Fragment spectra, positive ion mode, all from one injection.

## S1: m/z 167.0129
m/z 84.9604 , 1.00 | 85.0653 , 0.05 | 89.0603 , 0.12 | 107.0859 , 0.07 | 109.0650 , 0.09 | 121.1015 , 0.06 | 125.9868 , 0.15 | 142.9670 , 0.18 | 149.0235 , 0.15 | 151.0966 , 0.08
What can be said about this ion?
No confident formula. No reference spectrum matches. Observed at 0.4 min.

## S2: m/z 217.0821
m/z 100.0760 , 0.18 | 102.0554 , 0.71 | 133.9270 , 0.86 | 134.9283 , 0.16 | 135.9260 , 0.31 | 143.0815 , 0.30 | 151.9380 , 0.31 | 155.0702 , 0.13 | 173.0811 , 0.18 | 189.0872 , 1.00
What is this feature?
C8H13N2O5+; most likely C8H12N2O5 as [M+H]+. No structure assigned. Class: Carboxylic acids and derivatives. Observed at 0.4 min.
Peak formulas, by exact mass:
- 100.0760 C5H10NO+
- 102.0554 C4H8NO2+
- 143.0815 C6H11N2O2+
- 189.0872 C7H13N2O4+
Candidates, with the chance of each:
- 0.14 2-[4-(carboxymethyl)-3-oxopiperazin-1-yl]acetic acid, O=C(O)CN1CCN(CC(=O)O)C(=O)C1 as [M+H]+
- 0.11 Ethylenediaminetriacetic acid, O=C(O)CNCCN(CC(=O)O)CC(=O)O as [M+H-H2O]+
- 0.75 other

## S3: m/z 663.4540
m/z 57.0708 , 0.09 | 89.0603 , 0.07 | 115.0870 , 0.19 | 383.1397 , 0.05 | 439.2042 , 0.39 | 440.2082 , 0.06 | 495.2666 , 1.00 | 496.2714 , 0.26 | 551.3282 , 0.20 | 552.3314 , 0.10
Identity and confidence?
[M+H]+ of C42H63O4P, probably Tris(2,4-di-tert-butylphenyl)phosphate, CC(C)(C)c1ccc(OP(=O)(Oc2ccc(C(C)(C)C)cc2C(C)(C)C)Oc2ccc(C(C)(C)C)cc2C(C)(C)C)c(C(C)(C)C)c1. Observed at 0.4 min.
Peak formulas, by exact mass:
- 57.0708 C4H9+ (*C(C)(C)C)
- 439.2042 C26H32O4P+
- 495.2666 C30H40O4P+
Candidates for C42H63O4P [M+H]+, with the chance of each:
- 0.78 Tris(2,4-di-tert-butylphenyl)phosphate, CC(C)(C)c1ccc(OP(=O)(Oc2ccc(C(C)(C)C)cc2C(C)(C)C)Oc2ccc(C(C)(C)C)cc2C(C)(C)C)c(C(C)(C)C)c1
- 0.22 other

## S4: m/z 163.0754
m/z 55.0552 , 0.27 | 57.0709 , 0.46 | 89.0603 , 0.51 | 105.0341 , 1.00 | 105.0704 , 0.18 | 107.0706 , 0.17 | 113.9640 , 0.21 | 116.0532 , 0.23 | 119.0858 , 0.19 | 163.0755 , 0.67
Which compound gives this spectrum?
C10H11O2+; most likely C10H10O2 as [M+H]+. No structure assigned. Observed at 0.4 min.

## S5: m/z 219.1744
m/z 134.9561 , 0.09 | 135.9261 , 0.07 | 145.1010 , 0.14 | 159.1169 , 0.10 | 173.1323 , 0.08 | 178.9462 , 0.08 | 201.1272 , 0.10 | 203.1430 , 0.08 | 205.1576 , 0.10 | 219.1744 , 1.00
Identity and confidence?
The ion is C15H23O+. Observed at 0.6 min.

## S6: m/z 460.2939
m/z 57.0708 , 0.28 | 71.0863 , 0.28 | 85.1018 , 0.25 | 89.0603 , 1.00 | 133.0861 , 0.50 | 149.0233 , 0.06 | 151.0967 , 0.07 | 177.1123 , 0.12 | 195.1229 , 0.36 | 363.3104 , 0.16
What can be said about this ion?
Tentatively CCCCCCCCCCCCOCCOCCOCCOCCOS(=O)(=O)O or a related isomer (C20H42O8S, [M+NH4]+). Observed at 0.6 min.
Peak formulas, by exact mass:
- 57.0708 C4H9+
- 71.0863 C5H11+
- 85.1018 C6H13+
- 89.0603 C4H9O2+
- 133.0861 C6H13O3+
- 149.0233 C8H5O3+
- 151.0967 C6H15O4+
- 177.1123 C8H17O4+
- 195.1229 C8H19O5+
- 363.3104 C20H43O5+
Candidates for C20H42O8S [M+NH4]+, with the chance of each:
- 0.54 CCCCCCCCCCCCOCCOCCOCCOCCOS(=O)(=O)O
- 0.46 other

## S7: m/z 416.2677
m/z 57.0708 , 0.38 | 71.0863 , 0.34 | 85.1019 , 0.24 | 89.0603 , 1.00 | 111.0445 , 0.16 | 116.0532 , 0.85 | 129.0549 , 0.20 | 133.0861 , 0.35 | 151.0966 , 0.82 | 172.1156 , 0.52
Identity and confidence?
Low-mass fragments fit 151.0966 C6H15O4+, 133.0861 C6H13O3+, 129.0549 C6H9O3+, 111.0445 C6H7O2+, 89.0603 C4H9O2+, 85.1019 C6H13+. Often a marker: 133.0861 (polyethylene glycol unit), 89.0603 (polyethylene glycol unit); isomers are possible. No confident formula. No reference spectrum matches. Observed at 0.7 min.

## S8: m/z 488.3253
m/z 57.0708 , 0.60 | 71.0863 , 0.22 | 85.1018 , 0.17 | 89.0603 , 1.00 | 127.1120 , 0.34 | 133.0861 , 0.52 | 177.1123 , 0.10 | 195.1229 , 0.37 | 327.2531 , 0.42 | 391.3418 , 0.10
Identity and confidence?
Tentatively CCCCCCCCCCCCCCOCCOCCOCCOCCOS(=O)(=O)O or a related isomer (C22H46O8S, [M+NH4]+). Observed at 0.7 min.
Peak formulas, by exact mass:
- 57.0708 C4H9+
- 71.0863 C5H11+
- 85.1018 C6H13+
- 89.0603 C4H9O2+
- 127.1120 C8H15O+
- 133.0861 C6H13O3+
- 177.1123 C8H17O4+
- 195.1229 C8H19O5+
- 327.2531 C19H35O4+
- 391.3418 C22H47O5+
Candidates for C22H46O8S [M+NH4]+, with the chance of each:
- 0.60 CCCCCCCCCCCCCCOCCOCCOCCOCCOS(=O)(=O)O
- 0.40 other

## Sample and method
Source: Streptomyces nojiriensis
Acquired on: Q Exactive HF
Genome: CP071139
Strain: JCM 3382
Material: culture extract
Genotype: wild type
Project: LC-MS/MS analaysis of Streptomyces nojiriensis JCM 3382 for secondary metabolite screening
Keywords: Streptomyces nojiriensis JCM 3382, antibiotics, nojirimycin, biosynthetic gene cluster, secondary metabolism, comparative genomics
